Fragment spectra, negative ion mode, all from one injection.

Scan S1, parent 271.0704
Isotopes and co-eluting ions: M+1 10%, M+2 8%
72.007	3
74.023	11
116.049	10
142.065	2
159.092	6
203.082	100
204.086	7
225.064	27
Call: Tentative formulas, best first: C14H11N2O4- (74% of fragment height). If C14H11N2O4-: main product ions: 225.064 C13H9N2O2-, 116.049 C8H6N-, 74.023 C2H4NO2-. Precursor loses CH2O2 to 225.064. Eluted at 378 s. CE 30.

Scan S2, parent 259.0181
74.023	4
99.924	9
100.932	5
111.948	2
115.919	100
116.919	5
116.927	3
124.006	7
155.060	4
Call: Likely inorganic or metal-containing ion. Eluted at 378 s. CE 30.

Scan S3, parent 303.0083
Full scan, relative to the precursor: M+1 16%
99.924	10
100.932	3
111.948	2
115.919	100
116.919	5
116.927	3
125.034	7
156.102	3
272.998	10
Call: Likely inorganic or metal-containing ion. Eluted at 378 s. CE 30.

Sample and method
Source: Mus musculus
Mass spectrometer: Thermo Q Exactive Orbitrap
Treatment: unilateral ischemia-reperfusion (UIR)
Strain: C57BL/6
Time: day 21 after surgery
Material: kidney
Method: negative mode
This injection: surgery: UIR
Project: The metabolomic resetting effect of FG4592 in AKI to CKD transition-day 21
